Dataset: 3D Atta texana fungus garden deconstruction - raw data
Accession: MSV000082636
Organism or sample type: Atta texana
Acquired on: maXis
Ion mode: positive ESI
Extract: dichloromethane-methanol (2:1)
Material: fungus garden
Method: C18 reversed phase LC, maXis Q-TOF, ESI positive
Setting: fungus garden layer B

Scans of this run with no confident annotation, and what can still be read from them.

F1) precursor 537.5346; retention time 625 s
281.2954 (16) (C18H37N2+) | 282.2790 (100) (C18H36NO+) | 283.2793 (21) | 299.3047 (16) (C18H39N2O+)
Call: Tentatively N-[2-(hexadecanoylamino)ethyl]hexadecanamide, CCCCCCCCCCCCCCCC(=O)NCCNC(=O)CCCCCCCCCCCCCCC or a related isomer (C34H68N2O2, [M+H]+). (p = 0.68).
Structure candidates for C34H68N2O2 [M+H]+, most likely first: N-[2-(hexadecanoylamino)ethyl]hexadecanamide, CCCCCCCCCCCCCCCC(=O)NCCNC(=O)CCCCCCCCCCCCCCC 68%; not listed 32%

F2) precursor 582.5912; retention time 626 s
281.2950 (19) (C18H37N2+) | 282.2789 (100) (C18H36NO+) | 283.2816 (18) | 299.3055 (36) (C18H39N2O+) | 300.3079 (7) | 537.5342 (5) (C34H69N2O2+ loss of C2H7N)
Call: [M+NH4]+ of C36H72N2O2; probably N-[2-(hexadecanoylamino)ethyl]octadecanamide, CCCCCCCCCCCCCCCCCC(=O)NCCNC(=O)CCCCCCCCCCCCCCC or a near isomer. (p = 0.71).
Structure candidates for C36H72N2O2 [M+NH4]+, most likely first: N-[2-(hexadecanoylamino)ethyl]octadecanamide, CCCCCCCCCCCCCCCCCC(=O)NCCNC(=O)CCCCCCCCCCCCCCC 71%; not listed 29%

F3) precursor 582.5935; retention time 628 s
281.2949 (22) (C18H37N2+) | 282.2788 (100) (C18H36NO+) | 283.2807 (17) | 299.3062 (40) (C18H39N2O+) | 300.3082 (7)
Call: [M+NH4]+ of C36H72N2O2; probably N-[2-(hexadecanoylamino)ethyl]octadecanamide, CCCCCCCCCCCCCCCCCC(=O)NCCNC(=O)CCCCCCCCCCCCCCC or a near isomer. (p = 0.71).
Structure candidates for C36H72N2O2 [M+NH4]+, most likely first: N-[2-(hexadecanoylamino)ethyl]octadecanamide, CCCCCCCCCCCCCCCCCC(=O)NCCNC(=O)CCCCCCCCCCCCCCC 71%; not listed 29%

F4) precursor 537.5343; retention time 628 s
281.2940 (16) (C18H37N2+) | 282.2789 (100) (C18H36NO+) | 283.2814 (22) | 299.3064 (13) (C18H39N2O+) | 300.3115 (5)
Call: Tentatively N-[2-(hexadecanoylamino)ethyl]hexadecanamide, CCCCCCCCCCCCCCCC(=O)NCCNC(=O)CCCCCCCCCCCCCCC or a related isomer (C34H68N2O2, [M+H]+). (p = 0.68).
Structure candidates for C34H68N2O2 [M+H]+, most likely first: N-[2-(hexadecanoylamino)ethyl]hexadecanamide, CCCCCCCCCCCCCCCC(=O)NCCNC(=O)CCCCCCCCCCCCCCC 68%; not listed 32%

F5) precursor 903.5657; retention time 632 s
460.2173 (12) (C36H28+•) | 461.2270 (14) | 492.2600 (16) | 493.2610 (17) | 505.2147 (11) | 519.2416 (33) (C34H33NO4+•) | 520.2491 (74) (C34H34NO4+) | 521.2564 (31) (C32H33N4O3+) | 522.2546 (14) | 532.2446 (11) (C30H34N3O6+) | 533.2247 (16) | 547.2434 (10) (C31H35N2O7+) | 548.2682 (17) (C35H36N2O4+•) | 563.2310 (14) (C33H31N4O5+) | 565.2403 (10) | 575.2589 (13) | 576.2630 (15) (C36H36N2O5+•) | 591.2656 (27) | 592.2635 (25) | 593.2748 (47) (C35H37N4O5+) | 594.2790 (13) | 606.2866 (63) (C38H40NO6+) | 607.2634 (19) | 608.2742 (12) (C36H38N3O6+) | 623.2780 (22) | 625.2723 (26) | 635.2886 (26) (C37H39N4O6+) | 675.3218 (95) (C42H45NO7+•) | 676.3298 (44) (C42H46NO7+) | 703.3419 (26) | 704.3465 (12) | 885.5551 (32) (C55H73N4O6+ loss of H2O) | 886.5670 (19) | 887.5811 (12) | 901.5448 (15) | 903.5623 (100) (precursor)
Call: Ion C55H75N4O7+, likely [M+H]+ of C55H74N4O7; structure open. This scan alone may not settle the call. (p = 0.77)

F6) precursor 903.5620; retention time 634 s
460.2232 (18) (C27H30N3O4+) | 461.2370 (10) (C23H33N4O6+) | 492.2478 (24) (C28H34N3O5+) | 515.2389 (10) (C30H33N3O5+•) | 519.2350 (41) (C31H35O7+) | 520.2453 (83) | 521.2467 (25) | 522.2493 (10) | 533.2486 (17) | 548.2280 (9) | 548.2857 (12) (C32H40N2O6+•) | 550.2819 (9) | 575.1892 (9) | 575.2556 (11) (C36H35N2O5+) | 576.2676 (16) (C32H38N3O7+) | 591.2610 (22) (C35H35N4O5+) | 592.2656 (25) (C35H36N4O5+•) | 593.2686 (20) | 605.2368 (20) (C35H33N4O6+) | 606.2849 (74) (C38H40NO6+) | 607.2873 (38) | 608.2517 (16) (C36H36N2O7+•) | 609.2626 (10) | 610.2711 (14) | 622.2276 (10) | 623.2530 (23) | 624.2398 (12) | 675.3138 (12) (C40H43N4O6+) | 676.3181 (11) | 825.5255 (9) (C50H71N3O7+•) | 868.5252 (10) (C55H70N3O6+ loss of H2O + NH3) | 885.5529 (49) (C55H73N4O6+ loss of H2O) | 886.5752 (21) | 887.5623 (10) | 901.5537 (20) | 903.5616 (100) (precursor)
Call: Ion formula probably C55H75N4O7+. (p = 0.63).
Structure candidates for C55H74N4O7 [M+H]+, most likely first: C=Cc1c(C)c2cc3nc(c4c5nc(cc6[nH]c(cc1[nH]2)c(C)c6CC)C(C)=C5C1(O)OOC41C(=O)OC)C(CCC(=O)OCC=C(C)CCCC(C)CCCC(C)CCCC(C)C)C3C 12%; C=Cc1c(C)c2cc3nc(c4c5nc(cc6[nH]c(cc1[nH]2)c(C)c6CC)C(C)=C5C(=O)OC4(O)C(=O)OC)C(CCC(=O)OCC=C(C)CCCC(C)CCCC(C)CCCC(C)C)C3C 7%; C=CC1=C(C)C2=NC1=CC1=NC(=CC3=C(C)C4=C(O)C(O)(C(=O)OC)C(=C5NC(=C2)C(C)C5CCC(=O)OCC=C(C)CCCC(C)CCCC(C)CC(O)CC(C)C)C4=N3)C(CC)=C1C 5%; not listed 76%

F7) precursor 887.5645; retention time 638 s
95.0855 (6) (C7H11+) | 183.1226 (6) | 244.1773 (10) | 291.2723 (6) | 429.0719 (5) | 431.1879 (5) | 459.2150 (6) (C29H31O5+) | 460.1075 (5) | 532.2375 (5) | 533.2496 (44) (C30H35N3O6+•) | 534.2462 (23) (C29H34N4O6+•) | 535.2634 (5) | 539.2433 (6) (C34H35O6+) | 551.2667 (6) (C33H35N4O4+) | 553.4506 (6) (C39H57N2+) | 575.2543 (16) (C36H35N2O5+) | 592.2693 (52) (C37H38NO6+) | 593.2753 (100) (C35H37N4O5+) | 594.2829 (26) (C37H40NO6+) | 595.4218 (6) (C35H55N4O4+) | 605.4988 (5) (C35H65N4O4+) | 607.2910 (6) (C36H39N4O5+) | 609.2853 (12) (C36H39N3O6+•) | 611.2797 (14) | 869.5557 (30) (C55H73N4O5+ loss of H2O) | 870.5784 (9) | 883.5638 (7) | 887.5654 (89) (precursor)
Call: Ion formula probably C55H75N4O6+. (p = 0.60)

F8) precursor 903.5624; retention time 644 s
460.2250 (22) | 461.2329 (12) | 492.2517 (30) (C33H34NO3+) | 493.2541 (9) | 505.2241 (13) | 506.2278 (5) | 515.2438 (7) | 519.2386 (36) | 520.2463 (98) | 521.2511 (38) | 522.2512 (8) | 533.2540 (5) | 546.2664 (5) | 547.2702 (8) | 548.2775 (20) | 549.2826 (5) | 575.2642 (13) (C35H35N4O4+) | 576.2703 (5) | 591.2579 (4) (C35H35N4O5+) | 593.2753 (15) (C35H37N4O5+) | 594.2833 (6) (C37H40NO6+) | 606.2836 (92) (C38H40NO6+) | 607.2864 (36) | 608.2949 (6) | 635.2844 (20) (C37H39N4O6+) | 636.2862 (8) | 703.3493 (7) (C42H47N4O6+) | 885.5576 (16) | 886.5559 (22) (C55H74N4O6+•) | 887.5607 (13) | 903.5637 (100) (precursor)
Call: Ion C55H75N4O7+, likely [M+H]+ of C55H74N4O7; structure open. This scan alone may not settle the call. (p = 0.77)

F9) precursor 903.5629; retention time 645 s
460.2250 (22) | 461.2304 (8) | 492.2515 (23) | 493.2536 (9) | 505.2253 (12) (C31H29N4O3+) | 506.2320 (5) (C33H32NO4+) | 515.2427 (7) | 519.2402 (36) (C32H31N4O3+) | 520.2468 (100) (C34H34NO4+) | 521.2515 (34) | 522.2523 (6) | 533.2556 (7) | 547.2706 (7) | 548.2767 (18) | 549.2831 (7) | 575.2655 (15) (C35H35N4O4+) | 576.2747 (5) (C37H38NO5+) | 591.2623 (5) (C35H35N4O5+) | 593.2745 (13) (C35H37N4O5+) | 594.2776 (5) | 606.2833 (88) (C38H40NO6+) | 607.2866 (28) | 608.2881 (8) | 635.2885 (15) (C37H39N4O6+) | 636.2893 (6) | 703.3481 (4) (C42H47N4O6+) | 885.5616 (7) | 886.5582 (21) (C55H74N4O6+•) | 887.5650 (10) | 903.5621 (83)
Call: Ion C55H75N4O7+, likely [M+H]+ of C55H74N4O7; structure open. This scan alone may not settle the call. (p = 0.73)

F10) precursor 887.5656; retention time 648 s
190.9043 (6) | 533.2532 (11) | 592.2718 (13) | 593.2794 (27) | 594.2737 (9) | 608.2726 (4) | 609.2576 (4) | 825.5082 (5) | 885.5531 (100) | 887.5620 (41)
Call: Ion formula probably C55H75N4O6+. This scan alone may not settle the call.

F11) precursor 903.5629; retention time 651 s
515.2444 (17) | 516.2498 (7) | 575.2650 (62) (C35H35N4O4+) | 576.2684 (22) | 577.2727 (5) | 593.2795 (5) | 660.2974 (5) (C41H42NO7+) | 661.3019 (100) (C39H41N4O6+) | 662.3050 (34) | 663.3078 (9) | 871.5423 (6) | 903.5643 (21) (precursor)
Call: Ion formula probably C55H75N4O7+. This scan alone may not settle the call. (p = 0.73)

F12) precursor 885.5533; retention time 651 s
149.1388 (3) (C5H17N4O+) | 190.8979 (8) | 190.9682 (4) | 191.0284 (3) | 368.2464 (3) (C23H32N2O2+•) | 521.2538 (2) (C32H33N4O3+) | 531.2401 (3) (C33H31N4O3+) | 533.2463 (6) | 549.2445 (5) | 550.2237 (4) (C34H32NO6+) | 591.2542 (3) | 592.2565 (6) (C36H36N2O6+•) | 593.2725 (8) (C35H37N4O5+) | 594.2712 (3) (C36H38N2O6+•) | 607.2541 (7) (C35H35N4O6+) | 609.2358 (7) | 610.2404 (6) | 715.4759 (3) (C43H63N4O5+) | 825.5168 (4) (C54H69N2O5+ loss of CH4N2O) | 826.5480 (4) (C54H72N3O4+ loss of CHNO2) | 885.5500 (100) (precursor)
Call: Ion formula probably C55H73N4O6+. (p = 0.58).
Structure candidates for C55H72N4O6 [M+H]+, most likely first: Pheophytin-b, C=Cc1c(C)c2cc3nc(c4c5[nH]c(cc6nc(cc1[nH]2)C(C=O)=C6CC)c(C)c5C(=O)C4C(=O)OC)C(CCC(=O)OCC=C(C)CCCC(C)CCCC(C)CCCC(C)C)C3C 30%; not listed 70%

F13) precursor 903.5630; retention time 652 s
459.2200 (4) | 473.2278 (5) | 515.2408 (17) (C32H35O6+) | 516.2457 (5) | 519.2449 (4) | 547.2712 (6) | 548.2697 (5) | 575.2648 (60) (C35H35N4O4+) | 576.2670 (25) | 577.2623 (5) (C31H37N4O7+) | 593.2778 (7) (C35H37N4O5+) | 627.2398 (11) | 661.3002 (100) (C39H41N4O6+) | 662.3041 (34) | 663.3074 (10) | 871.5312 (4) | 903.5635 (27) (precursor)
Call: Ion formula probably C55H75N4O7+. This scan alone may not settle the call. (p = 0.74)

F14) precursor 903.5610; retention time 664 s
266.1365 (7) | 462.2559 (8) | 474.2592 (10) (C25H36N3O6+) | 493.2408 (9) | 503.2408 (11) | 505.2461 (7) | 513.2260 (10) | 515.2466 (11) (C35H33NO3+•) | 516.2493 (11) (C30H34N3O5+) | 520.2484 (8) (C34H34NO4+) | 539.2427 (13) (C34H35O6+) | 547.2501 (15) (C36H35O5+) | 548.2718 (21) | 559.2460 (8) | 575.2638 (96) (C35H35N4O4+) | 576.2726 (30) | 589.2498 (9) | 591.2015 (8) | 591.2684 (14) | 592.2669 (22) (C37H38NO6+) | 607.2563 (33) (C35H35N4O6+) | 608.2495 (12) (C36H36N2O7+•) | 609.2672 (10) (C35H37N4O6+) | 623.2439 (20) | 624.2491 (10) | 625.2671 (22) (C35H37N4O7+) | 627.2806 (9) (C35H39N4O7+) | 661.3008 (72) (C39H41N4O6+) | 662.3045 (16) | 825.5270 (20) | 826.5314 (17) (C50H72N3O7+ loss of C5H3N) | 853.5300 (18) (C54H69N4O5+ loss of CH6O2) | 885.5498 (77) (C55H73N4O6+ loss of H2O) | 886.5576 (51) (C55H74N4O6+•) | 901.5314 (12) | 903.5570 (100) (precursor)
Call: Ion C55H75N4O7+, likely [M+H]+ of C55H74N4O7; structure open. Likely class: Tetrapyrroles and derivatives. (p = 0.87)

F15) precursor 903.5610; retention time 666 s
459.2127 (4) | 460.2189 (5) | 473.2525 (5) | 515.2469 (10) (C26H35N4O7+) | 519.2350 (5) (C31H35O7+) | 531.2342 (7) | 532.2374 (7) | 547.2715 (18) (C34H35N4O3+) | 548.2646 (7) (C32H38NO7+) | 549.2479 (5) (C33H33N4O4+) | 559.2397 (7) | 575.2689 (34) (C37H37NO5+•) | 576.2770 (17) (C37H38NO5+) | 589.2451 (9) (C35H33N4O5+) | 591.2643 (29) | 592.2604 (11) | 593.2662 (5) | 607.2535 (36) (C35H35N4O6+) | 608.2608 (21) (C37H38NO7+) | 609.2690 (13) (C35H37N4O6+) | 610.2855 (8) | 625.2642 (19) (C35H37N4O7+) | 626.2658 (9) | 661.3040 (29) (C39H41N4O6+) | 662.3077 (12) | 663.3098 (6) | 825.5378 (17) (C51H73N2O7+ loss of C4H2N2) | 826.5292 (8) | 827.5601 (5) | 853.5257 (24) (C54H69N4O5+ loss of CH6O2) | 854.5313 (10) | 871.5485 (4) | 885.5550 (88) (C55H73N4O6+ loss of H2O) | 886.5588 (45) (C55H74N4O6+•) | 887.5652 (11) | 903.5642 (100) (precursor)
Call: Ion C55H75N4O7+, likely [M+H]+ of C55H74N4O7; structure open. Likely class: Tetrapyrroles and derivatives. (p = 0.81).
Structure candidates for C55H74N4O7 [M+H]+, most likely first: C=Cc1c(C)c2cc3nc(c4c5nc(cc6[nH]c(cc1[nH]2)c(C)c6CC)C(C)=C5C(=O)OC4(O)C(=O)OC)C(CCC(=O)OCC=C(C)CCCC(C)CCCC(C)CCCC(C)C)C3C 18%; C=Cc1c(C)c2cc3nc(c4c5[nH]c(cc6nc(cc1[nH]2)C(CO)=C6CC)c(C)c5C(=O)C4(O)C(=O)OC)C(CCC(=O)OCC=C(C)CCCC(C)CCCC(C)CCCC(C)C)C3C (in silico) 3%; not listed 79%

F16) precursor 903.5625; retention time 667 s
515.2418 (11) | 519.2339 (10) (C29H33N3O6+•) | 531.2374 (9) | 545.2137 (7) | 547.2401 (9) | 548.2499 (6) | 563.2328 (5) | 575.2565 (20) (C36H35N2O5+) | 576.2651 (11) | 589.2463 (10) (C35H33N4O5+) | 591.2567 (27) (C35H35N4O5+) | 592.2589 (11) | 593.2670 (6) (C36H37N2O6+) | 605.2377 (25) (C35H33N4O6+) | 606.2413 (15) | 607.2538 (48) (C35H35N4O6+) | 608.2582 (26) | 609.2693 (13) (C35H37N4O6+) | 623.2465 (5) (C35H35N4O7+) | 624.2556 (12) (C35H36N4O7+•) | 625.2598 (32) | 626.2756 (6) | 661.2961 (12) | 662.3027 (11) | 797.5544 (4) | 825.5311 (30) (C53H69N4O4+ loss of C2H6O3) | 826.5352 (8) | 827.5413 (6) | 853.5306 (13) | 854.5273 (8) | 855.5352 (5) | 885.5489 (75) (C55H73N4O6+ loss of H2O) | 886.5499 (41) | 887.5500 (14) | 888.5458 (5) | 903.5621 (100) (precursor)
Call: Ion C55H75N4O7+, likely [M+H]+ of C55H74N4O7; structure open. Likely class: Tetrapyrroles and derivatives. (p = 0.82).
Structure candidates for C55H74N4O7 [M+H]+, most likely first: C=Cc1c(C)c2cc3nc(c4c5nc(cc6[nH]c(cc1[nH]2)c(C)c6CC)C(C)=C5C(=O)OC4(O)C(=O)OC)C(CCC(=O)OCC=C(C)CCCC(C)CCCC(C)CCCC(C)C)C3C 18%; C=Cc1c(C)c2cc3nc(c4c5[nH]c(cc6nc(cc1[nH]2)C(CO)=C6CC)c(C)c5C(=O)C4(O)C(=O)OC)C(CCC(=O)OCC=C(C)CCCC(C)CCCC(C)CCCC(C)C)C3C (in silico) 3%; not listed 79%
